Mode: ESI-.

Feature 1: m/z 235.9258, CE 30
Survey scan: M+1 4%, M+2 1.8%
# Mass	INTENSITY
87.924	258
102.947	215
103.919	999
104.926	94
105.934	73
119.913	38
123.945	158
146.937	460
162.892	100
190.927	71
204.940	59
Reads as inorganic or metal-containing ion. Retention 46.9 min.

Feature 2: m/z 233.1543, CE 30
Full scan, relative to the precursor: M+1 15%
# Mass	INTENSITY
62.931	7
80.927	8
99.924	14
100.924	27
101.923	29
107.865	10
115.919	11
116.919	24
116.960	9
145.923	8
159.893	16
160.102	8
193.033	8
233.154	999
Reads as inorganic or metal-containing ion. This scan alone may not settle the call. Retention 47.0 min.

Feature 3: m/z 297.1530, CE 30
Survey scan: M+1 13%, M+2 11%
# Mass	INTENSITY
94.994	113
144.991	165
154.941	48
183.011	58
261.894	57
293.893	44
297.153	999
Best ion formula, uncertain: C16H25O3S-. Retention 47.0 min.

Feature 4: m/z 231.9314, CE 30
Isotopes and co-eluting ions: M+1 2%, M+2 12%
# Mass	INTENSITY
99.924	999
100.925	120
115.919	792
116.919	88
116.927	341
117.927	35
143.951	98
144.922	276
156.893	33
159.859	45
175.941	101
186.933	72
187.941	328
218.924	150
Reads as inorganic or metal-containing ion. Retention 47.0 min.

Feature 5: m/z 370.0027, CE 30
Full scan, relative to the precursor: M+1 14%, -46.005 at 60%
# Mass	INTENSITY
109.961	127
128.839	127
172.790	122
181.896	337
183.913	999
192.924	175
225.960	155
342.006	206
Reads as inorganic or metal-containing ion. Retention 47.1 min.

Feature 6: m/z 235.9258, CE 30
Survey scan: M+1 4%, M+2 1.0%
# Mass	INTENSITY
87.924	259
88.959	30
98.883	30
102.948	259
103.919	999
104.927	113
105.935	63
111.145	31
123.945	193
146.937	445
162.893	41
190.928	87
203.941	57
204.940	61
Reads as inorganic or metal-containing ion. Retention 47.2 min.

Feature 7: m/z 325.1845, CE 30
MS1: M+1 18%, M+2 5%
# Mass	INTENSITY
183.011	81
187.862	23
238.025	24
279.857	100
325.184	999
Best ion formula, uncertain: C18H29O3S-. Retention 47.2 min.

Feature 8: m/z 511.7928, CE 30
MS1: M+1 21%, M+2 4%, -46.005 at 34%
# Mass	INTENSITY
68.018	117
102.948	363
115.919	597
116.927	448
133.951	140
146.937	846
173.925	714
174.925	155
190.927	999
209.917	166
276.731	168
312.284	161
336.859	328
Reads as inorganic or metal-containing ion. Retention 47.3 min.

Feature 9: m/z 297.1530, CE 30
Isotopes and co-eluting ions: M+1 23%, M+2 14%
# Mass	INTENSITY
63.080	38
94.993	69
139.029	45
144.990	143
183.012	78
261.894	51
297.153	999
Best ion formula, uncertain: C16H25O3S-. Retention 47.3 min.

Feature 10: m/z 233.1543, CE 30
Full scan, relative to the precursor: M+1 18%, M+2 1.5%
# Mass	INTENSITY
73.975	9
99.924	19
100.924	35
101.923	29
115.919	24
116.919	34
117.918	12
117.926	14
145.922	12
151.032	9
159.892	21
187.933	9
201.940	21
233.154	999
Reads as inorganic or metal-containing ion. This scan alone may not settle the call. Retention 47.6 min.

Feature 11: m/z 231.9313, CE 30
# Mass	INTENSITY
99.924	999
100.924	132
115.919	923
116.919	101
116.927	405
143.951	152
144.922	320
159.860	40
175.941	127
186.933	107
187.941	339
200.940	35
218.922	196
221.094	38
Reads as inorganic or metal-containing ion. Retention 47.6 min.

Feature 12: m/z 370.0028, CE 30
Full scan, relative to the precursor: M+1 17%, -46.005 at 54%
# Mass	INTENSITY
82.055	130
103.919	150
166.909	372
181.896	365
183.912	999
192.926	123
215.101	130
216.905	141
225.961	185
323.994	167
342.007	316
Reads as inorganic or metal-containing ion. Retention 47.6 min.

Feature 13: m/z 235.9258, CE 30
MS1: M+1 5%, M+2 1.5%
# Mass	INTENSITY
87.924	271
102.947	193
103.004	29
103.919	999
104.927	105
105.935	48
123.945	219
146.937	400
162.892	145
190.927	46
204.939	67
Reads as inorganic or metal-containing ion. Retention 47.8 min.

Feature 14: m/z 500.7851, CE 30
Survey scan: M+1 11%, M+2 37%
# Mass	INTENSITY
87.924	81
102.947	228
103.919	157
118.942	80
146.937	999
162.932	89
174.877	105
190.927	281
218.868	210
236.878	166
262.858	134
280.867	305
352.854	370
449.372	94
Reads as inorganic or metal-containing ion. Retention 47.8 min.

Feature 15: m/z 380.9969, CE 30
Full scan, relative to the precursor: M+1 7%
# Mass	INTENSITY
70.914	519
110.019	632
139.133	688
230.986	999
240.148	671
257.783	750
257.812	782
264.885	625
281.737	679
Reads as inorganic or metal-containing ion. Retention 47.9 min.

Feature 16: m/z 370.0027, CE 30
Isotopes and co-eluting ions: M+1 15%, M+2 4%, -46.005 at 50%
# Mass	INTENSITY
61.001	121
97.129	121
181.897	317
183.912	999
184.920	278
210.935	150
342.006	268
Reads as inorganic or metal-containing ion. Retention 47.9 min.

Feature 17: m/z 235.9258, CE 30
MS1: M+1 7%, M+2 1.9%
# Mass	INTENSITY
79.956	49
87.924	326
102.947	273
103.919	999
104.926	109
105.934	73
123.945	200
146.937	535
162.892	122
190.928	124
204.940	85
Reads as inorganic or metal-containing ion. Retention 48.0 min.

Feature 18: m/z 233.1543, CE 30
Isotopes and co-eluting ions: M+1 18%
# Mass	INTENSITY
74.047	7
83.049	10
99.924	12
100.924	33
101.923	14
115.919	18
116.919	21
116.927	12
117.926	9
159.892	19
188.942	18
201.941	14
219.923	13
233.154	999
Reads as inorganic or metal-containing ion. Retention 48.1 min.

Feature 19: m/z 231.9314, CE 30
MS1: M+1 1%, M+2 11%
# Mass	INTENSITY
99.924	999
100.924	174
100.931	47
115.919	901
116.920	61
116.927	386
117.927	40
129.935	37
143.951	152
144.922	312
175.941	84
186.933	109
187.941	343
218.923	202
Reads as inorganic or metal-containing ion. Retention 48.1 min.

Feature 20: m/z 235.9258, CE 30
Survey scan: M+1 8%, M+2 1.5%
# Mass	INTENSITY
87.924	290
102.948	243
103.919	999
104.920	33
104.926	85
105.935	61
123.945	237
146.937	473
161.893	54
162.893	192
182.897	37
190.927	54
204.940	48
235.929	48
Reads as inorganic or metal-containing ion. Retention 48.3 min.

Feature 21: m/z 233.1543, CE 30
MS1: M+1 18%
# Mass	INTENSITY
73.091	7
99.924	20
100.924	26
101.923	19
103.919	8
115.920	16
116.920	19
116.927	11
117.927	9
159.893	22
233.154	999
Reads as inorganic or metal-containing ion. Retention 48.4 min.

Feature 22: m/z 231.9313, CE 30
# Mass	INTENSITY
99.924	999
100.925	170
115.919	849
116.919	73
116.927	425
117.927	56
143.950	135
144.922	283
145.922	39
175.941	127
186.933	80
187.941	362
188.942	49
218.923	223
Reads as inorganic or metal-containing ion. Retention 48.4 min.

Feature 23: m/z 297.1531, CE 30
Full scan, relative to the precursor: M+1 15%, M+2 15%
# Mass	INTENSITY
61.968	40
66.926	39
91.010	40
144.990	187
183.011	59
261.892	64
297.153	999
Best ion formula, uncertain: C16H25O3S-. Retention 48.4 min.

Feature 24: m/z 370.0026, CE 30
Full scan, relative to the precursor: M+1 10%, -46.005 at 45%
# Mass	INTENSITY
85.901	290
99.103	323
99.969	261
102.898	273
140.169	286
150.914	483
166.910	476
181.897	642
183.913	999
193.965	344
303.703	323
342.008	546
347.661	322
Reads as inorganic or metal-containing ion. Retention 48.4 min.

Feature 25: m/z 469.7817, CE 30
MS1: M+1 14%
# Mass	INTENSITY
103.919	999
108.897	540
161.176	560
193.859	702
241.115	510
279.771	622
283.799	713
Reads as inorganic or metal-containing ion. Retention 48.6 min.

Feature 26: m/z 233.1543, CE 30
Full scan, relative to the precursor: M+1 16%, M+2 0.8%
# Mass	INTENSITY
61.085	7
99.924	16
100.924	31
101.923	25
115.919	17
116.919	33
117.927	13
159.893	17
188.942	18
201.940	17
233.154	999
Reads as inorganic or metal-containing ion. Retention 48.6 min.

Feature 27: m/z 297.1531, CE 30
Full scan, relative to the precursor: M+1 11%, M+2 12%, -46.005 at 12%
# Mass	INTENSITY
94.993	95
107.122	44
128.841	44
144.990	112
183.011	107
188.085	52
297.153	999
Composition C16H25O3S-; not identified further. Retention 48.7 min.

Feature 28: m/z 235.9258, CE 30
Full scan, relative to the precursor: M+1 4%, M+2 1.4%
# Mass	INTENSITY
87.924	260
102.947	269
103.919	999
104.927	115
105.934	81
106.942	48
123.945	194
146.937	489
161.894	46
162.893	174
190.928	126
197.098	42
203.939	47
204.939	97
Reads as inorganic or metal-containing ion. Retention 48.8 min.

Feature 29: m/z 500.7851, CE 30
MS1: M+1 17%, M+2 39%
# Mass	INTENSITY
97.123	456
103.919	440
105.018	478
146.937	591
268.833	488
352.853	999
Reads as inorganic or metal-containing ion. Retention 48.9 min.

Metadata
Species named by the depositors: Reticulitermes speratus
Instrument: Q Exactive
Sample: isolate: QF_MT552; tissue: Queen food; organism: Reticulitermes speratus
Repository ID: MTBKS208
